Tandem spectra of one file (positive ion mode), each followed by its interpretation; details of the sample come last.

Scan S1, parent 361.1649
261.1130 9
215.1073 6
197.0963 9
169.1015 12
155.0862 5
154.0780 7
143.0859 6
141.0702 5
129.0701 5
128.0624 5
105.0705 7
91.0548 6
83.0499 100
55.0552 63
C20H25O6+; most likely C20H24O6 as [M+H]+. No structure assigned. Likely class: Prenol lipids. Estimated probability 0.85. CE 27.5.
Assigned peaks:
55.0552 C4H7+
83.0499 C5H7O+
91.0548 C7H7+
105.0705 C8H9+
129.0701 C10H9+
141.0702 C11H9+
143.0859 C11H11+
155.0862 C12H11+
169.1015 C13H13+
197.0963 C14H13O+
215.1073 C14H15O2+
261.1130 C15H17O4+

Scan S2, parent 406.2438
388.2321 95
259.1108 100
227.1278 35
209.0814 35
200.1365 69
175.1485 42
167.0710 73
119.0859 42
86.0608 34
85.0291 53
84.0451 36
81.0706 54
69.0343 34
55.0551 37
Tentative composition C19H36NO8+. Estimated probability 0.74. CE 27.5.
Assigned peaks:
55.0551 C4H7+
69.0343 C4H5O+
81.0706 C6H9+
85.0291 C4H5O2+
119.0859 C9H11+
167.0710 C9H11O3+
175.1485 C13H19+
209.0814 C11H13O4+
227.1278 C12H19O4+

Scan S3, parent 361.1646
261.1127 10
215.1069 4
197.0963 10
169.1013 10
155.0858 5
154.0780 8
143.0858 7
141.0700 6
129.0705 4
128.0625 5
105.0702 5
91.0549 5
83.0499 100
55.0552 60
C20H25O6+; most likely C20H24O6 as [M+H]+. No structure assigned. Likely class: Prenol lipids. Estimated probability 0.85. CE 27.5.
Assigned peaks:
55.0552 C4H7+
83.0499 C5H7O+
91.0549 C7H7+
105.0702 C8H9+
129.0705 C10H9+
141.0700 C11H9+
143.0858 C11H11+
155.0858 C12H11+
169.1013 C13H13+
197.0963 C14H13O+
215.1069 C14H15O2+
261.1127 C15H17O4+

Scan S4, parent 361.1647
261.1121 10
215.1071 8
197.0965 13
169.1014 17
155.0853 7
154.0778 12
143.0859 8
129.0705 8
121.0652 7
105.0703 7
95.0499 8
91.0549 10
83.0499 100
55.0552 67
C20H25O6+; most likely C20H24O6 as [M+H]+. No structure assigned. Likely class: Prenol lipids. Estimated probability 0.85. CE 27.5.
Assigned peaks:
55.0552 C4H7+
83.0499 C5H7O+
91.0549 C7H7+
95.0499 C6H7O+
105.0703 C8H9+
121.0652 C8H9O+
129.0705 C10H9+
143.0859 C11H11+
154.0778 C12H10+•
155.0853 C12H11+
169.1014 C13H13+
197.0965 C14H13O+
215.1071 C14H15O2+
261.1121 C15H17O4+

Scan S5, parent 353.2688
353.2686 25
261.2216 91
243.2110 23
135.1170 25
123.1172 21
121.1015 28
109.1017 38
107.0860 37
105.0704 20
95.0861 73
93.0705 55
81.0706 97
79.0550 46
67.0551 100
Tentatively the lipid MG 18:3 (C21H36O4, [M+H]+). Estimated probability 0.57. CE 27.5.
Assigned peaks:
67.0551 C5H7+
79.0550 C6H7+
81.0706 C6H9+
93.0705 C7H9+
95.0861 C7H11+
105.0704 C8H9+
107.0860 C8H11+
109.1017 C8H13+
121.1015 C9H13+
123.1172 C9H15+
135.1170 C10H15+
243.2110 C18H27+
261.2216 C18H29O+ (C3H8O3 lost)
353.2686 C21H37O4+ (precursor)

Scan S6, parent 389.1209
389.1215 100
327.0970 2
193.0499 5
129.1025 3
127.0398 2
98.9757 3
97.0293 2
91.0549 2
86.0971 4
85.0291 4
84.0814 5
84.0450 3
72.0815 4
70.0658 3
Fragments with one fitting formula: 129.1025 C6H13N2O+, 127.0398 C6H7O3+, 91.0549 C7H7+, 86.0971 C5H12N+, 85.0291 C4H5O2+, 84.0814 C5H10N+, 84.0450 C4H6NO+, 70.0658 C4H8N+. Commonly read as 91.0549 (benzyl or tropylium), 86.0971 (leucine or isoleucine immonium), 84.0814 (lysine or pipecolate immonium), though other structures fit. Formula candidates: C16H17N6O6+ (score 0.11, explains 68%). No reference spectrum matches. CE 27.5.

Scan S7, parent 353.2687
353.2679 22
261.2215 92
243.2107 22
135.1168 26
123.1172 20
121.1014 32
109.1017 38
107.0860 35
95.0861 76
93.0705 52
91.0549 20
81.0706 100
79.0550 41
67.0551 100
Tentatively the lipid MG 18:3 (C21H36O4, [M+H]+). Estimated probability 0.57. CE 27.5.
Assigned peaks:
67.0551 C5H7+
79.0550 C6H7+
81.0706 C6H9+
91.0549 C7H7+
93.0705 C7H9+
95.0861 C7H11+
107.0860 C8H11+
109.1017 C8H13+
121.1014 C9H13+
123.1172 C9H15+
135.1168 C10H15+
243.2107 C18H27+
261.2215 C18H29O+ (C3H8O3 lost)
353.2679 C21H37O4+ (precursor)

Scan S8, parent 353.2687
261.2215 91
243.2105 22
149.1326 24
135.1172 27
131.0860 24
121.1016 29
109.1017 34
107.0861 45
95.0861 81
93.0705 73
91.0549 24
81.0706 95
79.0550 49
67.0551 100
Tentatively the lipid MG 18:3 (C21H36O4, [M+H]+). Estimated probability 0.57. CE 27.5.
Assigned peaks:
67.0551 C5H7+
79.0550 C6H7+
81.0706 C6H9+
91.0549 C7H7+
93.0705 C7H9+
95.0861 C7H11+
107.0861 C8H11+
109.1017 C8H13+
121.1016 C9H13+
131.0860 C10H11+
135.1172 C10H15+
149.1326 C11H17+
243.2105 C18H27+
261.2215 C18H29O+ (C3H8O3 lost)

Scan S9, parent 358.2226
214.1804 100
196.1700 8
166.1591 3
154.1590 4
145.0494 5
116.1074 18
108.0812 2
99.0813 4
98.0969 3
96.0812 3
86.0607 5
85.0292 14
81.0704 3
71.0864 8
Formula candidates: C18H32NO6+ (score 0.84, explains 83%). Under C18H32NO6+: fragments: 214.1804 C12H24NO2+, 196.1700 C12H22NO+, 145.0494 C6H9O4+, 85.0292 C4H5O2+, 71.0864 C5H11+. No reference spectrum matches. CE 27.5.

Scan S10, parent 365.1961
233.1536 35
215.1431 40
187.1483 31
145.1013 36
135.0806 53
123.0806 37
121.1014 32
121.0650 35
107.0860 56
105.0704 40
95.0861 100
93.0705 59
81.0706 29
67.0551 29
C20H29O6+; most likely C20H28O6 as [M+H]+. No structure assigned. Estimated probability 0.84. CE 27.5.
Assigned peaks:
67.0551 C5H7+
81.0706 C6H9+
93.0705 C7H9+
95.0861 C7H11+
105.0704 C8H9+
107.0860 C8H11+
121.0650 C8H9O+
121.1014 C9H13+
123.0806 C8H11O+
135.0806 C9H11O+
145.1013 C11H13+
187.1483 C14H19+
215.1431 C15H19O+
233.1536 C15H21O2+

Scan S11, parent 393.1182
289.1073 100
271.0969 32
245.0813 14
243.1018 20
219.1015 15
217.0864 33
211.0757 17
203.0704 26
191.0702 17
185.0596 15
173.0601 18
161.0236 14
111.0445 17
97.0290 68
Tentative composition C19H21O9+. Estimated probability 0.90. CE 27.5.
Assigned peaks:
97.0290 C5H5O2+
111.0445 C6H7O2+
161.0236 C9H5O3+
173.0601 C11H9O2+
185.0596 C12H9O2+
191.0702 C11H11O3+
203.0704 C12H11O3+
211.0757 C14H11O2+
217.0864 C13H13O3+
219.1015 C13H15O3+
243.1018 C15H15O3+
245.0813 C14H13O4+
271.0969 C16H15O4+
289.1073 C16H17O5+

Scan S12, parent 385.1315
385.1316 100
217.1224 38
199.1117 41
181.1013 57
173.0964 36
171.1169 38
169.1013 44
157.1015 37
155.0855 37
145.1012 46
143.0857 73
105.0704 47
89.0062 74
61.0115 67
C18H25O7S+; most likely C18H24O7S as [M+H]+. No structure assigned. Estimated probability 0.75. CE 27.5.
Assigned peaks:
61.0115 C2H5S+
89.0062 C3H5OS+
105.0704 C8H9+
143.0857 C11H11+
145.1012 C11H13+
155.0855 C12H11+
157.1015 C12H13+
169.1013 C13H13+
171.1169 C13H15+
173.0964 C12H13O+
181.1013 C14H13+
199.1117 C14H15O+
217.1224 C14H17O2+
385.1316 C18H25O7S+ (precursor)

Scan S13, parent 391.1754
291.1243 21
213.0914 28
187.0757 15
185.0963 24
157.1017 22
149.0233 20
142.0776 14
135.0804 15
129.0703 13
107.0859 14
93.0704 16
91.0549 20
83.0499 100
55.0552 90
C21H27O7+; most likely C21H26O7 as [M+H]+. No structure assigned. Estimated probability 0.84. CE 27.5.
Assigned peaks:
55.0552 C4H7+
83.0499 C5H7O+
91.0549 C7H7+
93.0704 C7H9+
107.0859 C8H11+
129.0703 C10H9+
135.0804 C9H11O+
142.0776 C11H10+•
149.0233 C8H5O3+
157.1017 C12H13+
185.0963 C13H13O+
187.0757 C12H11O2+
213.0914 C14H13O2+
291.1243 C16H19O5+

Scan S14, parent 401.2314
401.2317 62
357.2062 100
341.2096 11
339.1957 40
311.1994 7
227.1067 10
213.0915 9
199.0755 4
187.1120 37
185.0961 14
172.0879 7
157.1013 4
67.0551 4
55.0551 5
Formula candidates: C24H33O5+ (score 0.82, explains 74%). Under C24H33O5+: main product ions: 357.2062 C22H29O4+, 339.1957 C22H27O3+, 227.1067 C15H15O2+, 213.0915 C14H13O2+, 199.0755 C13H11O2+, 187.1120 C13H15O+, 185.0961 C13H13O+, 157.1013 C12H13+, 67.0551 C5H7+, 55.0551 C4H7+. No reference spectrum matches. CE 27.5.

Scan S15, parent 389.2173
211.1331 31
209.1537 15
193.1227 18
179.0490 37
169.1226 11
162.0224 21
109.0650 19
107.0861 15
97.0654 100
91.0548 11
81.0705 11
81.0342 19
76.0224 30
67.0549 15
C19H33O8+; most likely C19H32O8 as [M+H]+. No structure assigned. Estimated probability 0.85. CE 27.5.
Assigned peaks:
67.0549 C5H7+
81.0342 C5H5O+
81.0705 C6H9+
91.0548 C7H7+
97.0654 C6H9O+
107.0861 C8H11+
109.0650 C7H9O+
169.1226 C10H17O2+
179.0490 C13H7O+
193.1227 C12H17O2+
209.1537 C13H21O2+
211.1331 C12H19O3+

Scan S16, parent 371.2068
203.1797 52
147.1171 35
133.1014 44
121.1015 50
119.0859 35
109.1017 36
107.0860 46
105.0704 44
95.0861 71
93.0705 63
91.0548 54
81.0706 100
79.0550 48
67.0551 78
C19H31O7+; most likely C19H30O7 as [M+H]+. No structure assigned. Estimated probability 0.86. CE 27.5.
Assigned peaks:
67.0551 C5H7+
79.0550 C6H7+
81.0706 C6H9+
91.0548 C7H7+
93.0705 C7H9+
95.0861 C7H11+
105.0704 C8H9+
107.0860 C8H11+
109.1017 C8H13+
119.0859 C9H11+
121.1015 C9H13+
133.1014 C10H13+
147.1171 C11H15+
203.1797 C15H23+

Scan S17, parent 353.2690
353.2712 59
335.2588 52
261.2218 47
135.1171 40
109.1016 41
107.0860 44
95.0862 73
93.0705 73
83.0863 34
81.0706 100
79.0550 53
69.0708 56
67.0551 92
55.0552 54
Tentatively the lipid MG 18:3 (C21H36O4, [M+H]+). Estimated probability 0.56. CE 27.5.
Assigned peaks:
55.0552 C4H7+
67.0551 C5H7+
69.0708 C5H9+
79.0550 C6H7+
81.0706 C6H9+
83.0863 C6H11+
93.0705 C7H9+
95.0862 C7H11+
107.0860 C8H11+
109.1016 C8H13+
135.1171 C10H15+
261.2218 C18H29O+ (C3H8O3 lost)
335.2588 C21H35O3+ (H2O lost)
353.2712 C21H37O4+ (precursor)

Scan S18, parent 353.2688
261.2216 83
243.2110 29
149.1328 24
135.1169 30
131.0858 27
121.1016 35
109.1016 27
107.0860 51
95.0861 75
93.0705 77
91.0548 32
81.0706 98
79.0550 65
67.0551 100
Tentatively the lipid MG 18:3 (C21H36O4, [M+H]+). Estimated probability 0.57. CE 27.5.
Assigned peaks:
67.0551 C5H7+
79.0550 C6H7+
81.0706 C6H9+
91.0548 C7H7+
93.0705 C7H9+
95.0861 C7H11+
107.0860 C8H11+
109.1016 C8H13+
121.1016 C9H13+
131.0858 C10H11+
135.1169 C10H15+
149.1328 C11H17+
243.2110 C18H27+
261.2216 C18H29O+ (C3H8O3 lost)

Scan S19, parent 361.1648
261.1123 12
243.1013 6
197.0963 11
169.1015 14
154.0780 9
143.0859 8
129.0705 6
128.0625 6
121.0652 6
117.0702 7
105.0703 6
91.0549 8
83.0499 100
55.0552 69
C20H25O6+; most likely C20H24O6 as [M+H]+. No structure assigned. Likely class: Prenol lipids. Estimated probability 0.85. CE 27.5.
Assigned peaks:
55.0552 C4H7+
83.0499 C5H7O+
91.0549 C7H7+
105.0703 C8H9+
117.0702 C9H9+
121.0652 C8H9O+
129.0705 C10H9+
143.0859 C11H11+
169.1015 C13H13+
197.0963 C14H13O+
261.1123 C15H17O4+

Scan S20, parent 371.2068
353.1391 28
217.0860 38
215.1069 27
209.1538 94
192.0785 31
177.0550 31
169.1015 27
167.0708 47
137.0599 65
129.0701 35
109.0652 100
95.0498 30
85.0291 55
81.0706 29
Tentative composition C19H31O7+. Estimated probability 0.81. CE 27.5.
Assigned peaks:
81.0706 C6H9+
85.0291 C4H5O2+
95.0498 C6H7O+
109.0652 C7H9O+
129.0701 C10H9+
137.0599 C8H9O2+
167.0708 C9H11O3+
169.1015 C13H13+
177.0550 C10H9O3+
192.0785 C11H12O3+•
209.1538 C13H21O2+

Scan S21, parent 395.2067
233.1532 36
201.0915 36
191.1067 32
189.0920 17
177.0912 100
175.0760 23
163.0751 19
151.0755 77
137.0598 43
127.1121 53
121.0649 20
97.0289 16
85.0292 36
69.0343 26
C21H31O7+; most likely C21H30O7 as [M+H]+. No structure assigned. Estimated probability 0.81. CE 27.5.
Assigned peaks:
69.0343 C4H5O+
85.0292 C4H5O2+
97.0289 C5H5O2+
121.0649 C8H9O+
127.1121 C8H15O+
137.0598 C8H9O2+
151.0755 C9H11O2+
163.0751 C10H11O2+
175.0760 C11H11O2+
177.0912 C11H13O2+
189.0920 C12H13O2+
191.1067 C12H15O2+
201.0915 C13H13O2+

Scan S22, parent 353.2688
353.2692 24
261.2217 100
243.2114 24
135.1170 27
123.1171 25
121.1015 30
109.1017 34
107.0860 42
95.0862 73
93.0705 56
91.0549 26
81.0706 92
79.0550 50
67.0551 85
Tentatively the lipid MG 18:3 (C21H36O4, [M+H]+). Estimated probability 0.57. CE 27.5.
Assigned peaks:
67.0551 C5H7+
79.0550 C6H7+
81.0706 C6H9+
91.0549 C7H7+
93.0705 C7H9+
95.0862 C7H11+
107.0860 C8H11+
109.1017 C8H13+
121.1015 C9H13+
123.1171 C9H15+
135.1170 C10H15+
243.2114 C18H27+
261.2217 C18H29O+ (C3H8O3 lost)
353.2692 C21H37O4+ (precursor)

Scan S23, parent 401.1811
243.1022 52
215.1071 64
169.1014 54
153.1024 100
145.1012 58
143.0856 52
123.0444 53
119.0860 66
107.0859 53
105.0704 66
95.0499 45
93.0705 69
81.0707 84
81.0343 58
Fragments with one fitting formula: 169.1014 C13H13+, 153.1024 C8H13N2O+, 145.1012 C11H13+, 143.0856 C11H11+, 123.0444 C7H7O2+, 119.0860 C9H11+, 107.0859 C8H11+, 105.0704 C8H9+, 95.0499 C6H7O+, 93.0705 C7H9+. No confident formula. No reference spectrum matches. CE 27.5.

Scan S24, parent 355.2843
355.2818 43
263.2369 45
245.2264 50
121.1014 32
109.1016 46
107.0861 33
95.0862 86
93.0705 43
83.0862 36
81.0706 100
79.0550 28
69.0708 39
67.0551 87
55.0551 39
C21H39O4+; most likely C21H38O4 as [M+H]+. No structure assigned. Estimated probability 0.97. CE 27.5.
Assigned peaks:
55.0551 C4H7+
67.0551 C5H7+
69.0708 C5H9+
79.0550 C6H7+
81.0706 C6H9+
83.0862 C6H11+
93.0705 C7H9+
95.0862 C7H11+
107.0861 C8H11+
109.1016 C8H13+
121.1014 C9H13+
245.2264 C18H29+
263.2369 C18H31O+ (C3H8O3 lost)
355.2818 C21H39O4+ (precursor)

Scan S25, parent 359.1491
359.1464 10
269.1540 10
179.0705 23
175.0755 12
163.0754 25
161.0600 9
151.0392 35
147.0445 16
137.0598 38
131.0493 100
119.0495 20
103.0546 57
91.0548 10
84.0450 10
[M+H-H2O]+ of C20H24O7; a weak lead is COc1cc(C(O)C(CO)Oc2ccc(C=CCO)cc2OC)ccc1O or something close to it. Estimated probability 0.52. CE 27.5.
Assigned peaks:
91.0548 C7H7+
103.0546 C8H7+
119.0495 C8H7O+
131.0493 C9H7O+
137.0598 C8H9O2+
147.0445 C9H7O2+
151.0392 C8H7O3+
161.0600 C10H9O2+
163.0754 C10H11O2+
175.0755 C11H11O2+
179.0705 C10H11O3+
269.1540 C18H21O2+ (C2H2O4 lost)
359.1464 C20H23O6+ (precursor)
Candidates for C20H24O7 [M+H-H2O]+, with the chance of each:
COc1cc(C(O)C(CO)Oc2ccc(C=CCO)cc2OC)ccc1O 44%
none of these 56%

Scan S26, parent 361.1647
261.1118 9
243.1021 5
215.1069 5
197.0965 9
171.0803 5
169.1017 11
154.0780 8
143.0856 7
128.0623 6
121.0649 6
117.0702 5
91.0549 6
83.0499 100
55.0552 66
C20H25O6+; most likely C20H24O6 as [M+H]+. No structure assigned. Likely class: Prenol lipids. Estimated probability 0.85. CE 27.5.
Assigned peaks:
55.0552 C4H7+
83.0499 C5H7O+
91.0549 C7H7+
117.0702 C9H9+
121.0649 C8H9O+
143.0856 C11H11+
169.1017 C13H13+
171.0803 C12H11O+
197.0965 C14H13O+
215.1069 C14H15O2+
243.1021 C15H15O3+

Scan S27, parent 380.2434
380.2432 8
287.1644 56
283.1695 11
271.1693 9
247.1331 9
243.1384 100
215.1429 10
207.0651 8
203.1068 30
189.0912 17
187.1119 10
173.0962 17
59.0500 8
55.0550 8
Tentative composition C21H34NO5+. Estimated probability 0.83. CE 27.5.
Assigned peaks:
55.0550 C4H7+
59.0500 C3H7O+
173.0962 C12H13O+
187.1119 C13H15O+
189.0912 C12H13O2+
203.1068 C13H15O2+
207.0651 C11H11O4+
215.1429 C15H19O+
247.1331 C15H19O3+
271.1693 C18H23O2+
283.1695 C19H23O2+ (C2H11NO3 lost)
287.1644 C18H23O3+ (C3H11NO2 lost)
380.2432 C21H34NO5+ (precursor)

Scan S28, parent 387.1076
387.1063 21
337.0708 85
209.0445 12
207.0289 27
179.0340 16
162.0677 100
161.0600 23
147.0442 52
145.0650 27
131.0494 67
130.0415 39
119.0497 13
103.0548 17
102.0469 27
[M+H]+ of C20H18O8; a weak lead is Cleomiscosin B, COc1cc(C2Oc3c(c(OC)cc4ccc(=O)oc34)OC2CO)ccc1O or something close to it. Likely class: Coumarinolignans. Estimated probability 0.53. CE 27.5.
Assigned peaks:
102.0469 C8H6+•
103.0548 C8H7+
119.0497 C8H7O+
130.0415 C9H6O+•
131.0494 C9H7O+
145.0650 C10H9O+
147.0442 C9H7O2+
161.0600 C10H9O2+
162.0677 C10H10O2+•
179.0340 C9H7O4+
207.0289 C10H7O5+
209.0445 C10H9O5+
337.0708 C19H13O6+ (CH6O2 lost)
387.1063 C20H19O8+ (precursor)
Candidates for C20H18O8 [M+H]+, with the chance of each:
Cleomiscosin B, COc1cc(C2Oc3c(c(OC)cc4ccc(=O)oc34)OC2CO)ccc1O 39%
Cleomiscosin A, COc1cc(C2Oc3c(OC)cc4ccc(=O)oc4c3OC2CO)ccc1O 35%
none of these 26%

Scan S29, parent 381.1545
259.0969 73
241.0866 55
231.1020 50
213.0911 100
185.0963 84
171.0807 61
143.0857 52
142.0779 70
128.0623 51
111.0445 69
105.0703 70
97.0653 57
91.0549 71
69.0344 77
C19H25O8+; most likely C19H24O8 as [M+H]+. No structure assigned. Estimated probability 0.90. CE 27.5.
Assigned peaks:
69.0344 C4H5O+
91.0549 C7H7+
97.0653 C6H9O+
105.0703 C8H9+
111.0445 C6H7O2+
128.0623 C10H8+•
142.0779 C11H10+•
143.0857 C11H11+
171.0807 C12H11O+
185.0963 C13H13O+
213.0911 C14H13O2+
231.1020 C14H15O3+
259.0969 C15H15O4+

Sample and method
Source given for the study: Helianthus annuus
Acquired on: Q Exactive
Data set: Reference metabolome of Helianthus annuus, several tissues, redundant spectra removed
